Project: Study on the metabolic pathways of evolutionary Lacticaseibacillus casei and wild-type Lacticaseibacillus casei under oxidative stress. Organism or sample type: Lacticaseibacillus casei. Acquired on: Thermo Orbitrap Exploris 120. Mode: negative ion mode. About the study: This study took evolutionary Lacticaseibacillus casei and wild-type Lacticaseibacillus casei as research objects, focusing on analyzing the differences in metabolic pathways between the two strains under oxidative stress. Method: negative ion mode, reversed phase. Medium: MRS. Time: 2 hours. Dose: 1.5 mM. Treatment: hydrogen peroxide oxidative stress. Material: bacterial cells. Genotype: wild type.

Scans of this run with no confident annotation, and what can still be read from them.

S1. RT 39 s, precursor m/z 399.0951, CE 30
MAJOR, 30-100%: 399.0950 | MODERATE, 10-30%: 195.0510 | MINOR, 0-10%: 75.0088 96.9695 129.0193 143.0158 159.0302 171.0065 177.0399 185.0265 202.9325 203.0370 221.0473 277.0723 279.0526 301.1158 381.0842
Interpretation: Neutral losses: H2O to 381.0842. Small ions: 159.0302 C6H7O5-, 129.0193 C5H5O4-, 75.0088 C2H3O3-.

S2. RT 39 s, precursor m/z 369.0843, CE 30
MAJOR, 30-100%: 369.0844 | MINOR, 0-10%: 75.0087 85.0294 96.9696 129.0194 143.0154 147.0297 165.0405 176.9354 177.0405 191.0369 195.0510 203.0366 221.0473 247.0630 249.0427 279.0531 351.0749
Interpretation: Small ions: 147.0297 C5H7O5-, 129.0194 C5H5O4-, 85.0294 C4H5O2-, 75.0087 C2H3O3-.

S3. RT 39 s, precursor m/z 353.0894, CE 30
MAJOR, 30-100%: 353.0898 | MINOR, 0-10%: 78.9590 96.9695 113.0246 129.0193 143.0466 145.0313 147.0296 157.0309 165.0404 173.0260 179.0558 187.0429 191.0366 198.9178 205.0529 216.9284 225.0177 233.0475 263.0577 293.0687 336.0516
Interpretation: Neutral losses: C2H4O2 to 293.0687, C6H10O5 to 191.0366, C6H12O6 to 173.0260. Small ions: 147.0296 C5H7O5-, 143.0466 C5H7N2O3-, 129.0193 C5H5O4-, 113.0246 C5H5O3-. Often a marker: 113.0246 (hexuronic acid or hexose fragment); isomers are possible.

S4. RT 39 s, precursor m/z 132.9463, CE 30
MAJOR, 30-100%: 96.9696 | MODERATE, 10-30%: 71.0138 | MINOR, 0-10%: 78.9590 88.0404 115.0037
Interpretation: Likely inorganic or metal-containing ion. Confidence 0.80.

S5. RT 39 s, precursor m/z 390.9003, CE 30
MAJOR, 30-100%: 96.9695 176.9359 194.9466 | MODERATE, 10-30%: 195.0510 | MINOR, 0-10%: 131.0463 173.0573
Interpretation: Likely inorganic or metal-containing ion. Confidence 0.80.

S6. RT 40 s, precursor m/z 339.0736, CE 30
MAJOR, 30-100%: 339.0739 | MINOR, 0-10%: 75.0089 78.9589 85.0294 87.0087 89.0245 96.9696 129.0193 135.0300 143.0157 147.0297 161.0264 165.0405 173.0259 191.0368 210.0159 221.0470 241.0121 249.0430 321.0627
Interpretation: Neutral losses: H2O to 321.0627. Small ions: 147.0297 C5H7O5-, 129.0193 C5H5O4-, 89.0245 C3H5O3-, 87.0087 C3H3O3-, 85.0294 C4H5O2-, 75.0089 C2H3O3-.

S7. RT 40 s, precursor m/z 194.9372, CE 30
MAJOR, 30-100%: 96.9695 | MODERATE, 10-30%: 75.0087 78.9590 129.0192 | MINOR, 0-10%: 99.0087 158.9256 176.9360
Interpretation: Probably not a sample metabolite as such: salt cluster ion, H4O8SP-. Confidence 0.96. The spectrum may be mixed.

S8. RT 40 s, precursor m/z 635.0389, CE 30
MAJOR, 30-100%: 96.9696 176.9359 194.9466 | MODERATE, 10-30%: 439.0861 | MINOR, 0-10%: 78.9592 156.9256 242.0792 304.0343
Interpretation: Likely inorganic or metal-containing ion. Confidence 0.80.

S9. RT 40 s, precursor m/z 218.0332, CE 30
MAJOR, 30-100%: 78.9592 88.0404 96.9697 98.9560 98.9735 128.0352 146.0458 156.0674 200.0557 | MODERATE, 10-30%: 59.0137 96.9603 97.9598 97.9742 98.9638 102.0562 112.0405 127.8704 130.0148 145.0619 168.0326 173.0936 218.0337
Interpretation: Small ions: 128.0352 C5H6NO3-, 112.0405 C5H6NO2-, 102.0562 C4H8NO2-, 88.0404 C3H6NO2-, 59.0137 C2H3O2-. Candidate ion formulas, none certain: C6H9N3O4P- (score 0.10, explains 54%).

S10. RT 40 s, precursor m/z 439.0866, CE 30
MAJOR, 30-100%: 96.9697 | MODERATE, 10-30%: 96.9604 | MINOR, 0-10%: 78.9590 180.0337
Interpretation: Candidate ion formulas, none certain: C13H20N4O11P- (score 0.37, explains 79%).

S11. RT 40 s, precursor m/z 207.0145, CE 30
MAJOR, 30-100%: 73.0294 [C3H5O2-] 127.0036 [C5H3O4- (CH4O4 lost)] 189.0041 [C6H5O7- (H2O lost)] | MODERATE, 10-30%: 83.0138 [C4H3O2-] 87.0087 [C3H3O3-] 101.0244 [C4H5O3-] 207.0145 [precursor] | MINOR, 0-10%: 57.0345 [C3H5O-] 75.0088 [C2H3O3-] 99.0087 [C4H3O3-] 103.0037 [C3H3O4-] 115.0036 133.0142 [C4H5O5- (C2H2O3 lost)] 161.0454
Interpretation: Tentatively Hydroxycitric acid, O=C(O)CC(O)(C(=O)O)C(O)C(=O)O (C6H8O8, [M-H]-). Likely class: Carboxylic acids and derivatives. Confidence 0.52.
Candidates for C6H8O8 [M-H]-, with the chance of each: Hydroxycitric acid, O=C(O)CC(O)(C(=O)O)C(O)C(=O)O (0.52); 2,3-dihydroxypropane-1,1,3-tricarboxylic acid, O=C(O)C(O)C(O)C(C(=O)O)C(=O)O (0.04); 1,3-dihydroxypropane-1,2,3-tricarboxylic acid, O=C(O)C(O)C(C(=O)O)C(O)C(=O)O (0.04); O=C(O)C(O)C(O)C1(O)OC1C(=O)O (0.04); something else (0.36)

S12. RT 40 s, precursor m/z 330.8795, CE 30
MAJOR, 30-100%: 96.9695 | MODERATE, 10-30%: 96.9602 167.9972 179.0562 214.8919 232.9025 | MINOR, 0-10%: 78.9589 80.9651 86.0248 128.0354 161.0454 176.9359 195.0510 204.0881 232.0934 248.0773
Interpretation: Probably not a sample metabolite as such: salt cluster ion, H7O12P3K-. Confidence 0.90.

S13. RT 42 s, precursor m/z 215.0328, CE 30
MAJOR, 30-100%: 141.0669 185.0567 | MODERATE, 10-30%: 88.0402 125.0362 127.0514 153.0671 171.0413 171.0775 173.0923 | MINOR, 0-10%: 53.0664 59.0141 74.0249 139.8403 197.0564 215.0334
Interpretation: Ion formula C5H12O7P-; adduct and structure open. This scan alone may not settle the call. Much of the strong signal is not assigned to this ion.

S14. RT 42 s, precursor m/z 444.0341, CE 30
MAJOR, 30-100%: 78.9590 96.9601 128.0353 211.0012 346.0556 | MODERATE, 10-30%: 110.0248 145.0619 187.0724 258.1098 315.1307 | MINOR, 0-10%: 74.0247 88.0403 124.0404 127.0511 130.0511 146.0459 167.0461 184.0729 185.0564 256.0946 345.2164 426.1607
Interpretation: Small ions: 146.0459 C5H8NO4-, 145.0619 C5H9N2O3-, 128.0353 C5H6NO3-, 127.0511 C5H7N2O2-, 124.0404 C6H6NO2-, 110.0248 C5H4NO2-, 88.0403 C3H6NO2-, 74.0247 C2H4NO2-.

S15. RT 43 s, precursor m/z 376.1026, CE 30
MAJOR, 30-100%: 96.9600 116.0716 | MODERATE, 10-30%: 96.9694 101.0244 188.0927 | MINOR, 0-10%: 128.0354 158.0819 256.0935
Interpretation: Small ions: 128.0354 C5H6NO3-, 116.0716 C5H10NO2-, 101.0244 C4H5O3-.

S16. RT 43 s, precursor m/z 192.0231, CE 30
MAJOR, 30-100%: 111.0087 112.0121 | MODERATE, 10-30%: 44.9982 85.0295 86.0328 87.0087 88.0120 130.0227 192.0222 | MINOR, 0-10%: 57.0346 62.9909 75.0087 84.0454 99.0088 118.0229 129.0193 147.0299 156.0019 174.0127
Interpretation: Unknown.

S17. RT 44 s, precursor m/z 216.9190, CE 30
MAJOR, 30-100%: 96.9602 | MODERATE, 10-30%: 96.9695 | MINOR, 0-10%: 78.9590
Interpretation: Likely inorganic or metal-containing ion. Confidence 0.80. The spectrum may be mixed.

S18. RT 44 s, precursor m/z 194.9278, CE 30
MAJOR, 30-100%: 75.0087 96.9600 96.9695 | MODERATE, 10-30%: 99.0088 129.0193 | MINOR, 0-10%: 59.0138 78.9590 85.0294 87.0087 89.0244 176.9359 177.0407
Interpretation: Likely inorganic or metal-containing ion. This scan alone may not settle the call. Confidence 0.78. The spectrum may be mixed.

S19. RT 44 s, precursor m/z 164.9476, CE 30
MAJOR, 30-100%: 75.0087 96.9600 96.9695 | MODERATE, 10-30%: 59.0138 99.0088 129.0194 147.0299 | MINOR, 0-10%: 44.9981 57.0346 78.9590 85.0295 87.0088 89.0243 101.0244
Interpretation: Unassigned. The spectrum may be mixed.

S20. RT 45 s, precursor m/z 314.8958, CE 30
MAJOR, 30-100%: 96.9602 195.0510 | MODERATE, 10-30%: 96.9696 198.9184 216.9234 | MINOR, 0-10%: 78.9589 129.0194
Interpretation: Likely inorganic or metal-containing ion. Confidence 0.80. The spectrum may be mixed.

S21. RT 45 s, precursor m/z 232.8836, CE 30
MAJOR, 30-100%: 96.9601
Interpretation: Likely inorganic or metal-containing ion. This scan alone may not settle the call. Confidence 0.78.

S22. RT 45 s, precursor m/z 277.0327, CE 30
MAJOR, 30-100%: 96.9695 [H2O4P-] | MINOR, 0-10%: 78.9590 [O3P-]
Interpretation: Ion formula C6H14O10P-; adduct and structure open. Likely class: Organic phosphoric acids and derivatives. Confidence 0.96.
Candidates, with the chance of each: Xylitol 5-phosphate, O=P(O)(O)OCC(O)C(O)C(O)CO as [M+HCOO]- (0.30); O=P(O)(O)OC(O)C(O)C(O)C(O)C(O)CO as [M-H]- (0.11); something else (0.59)
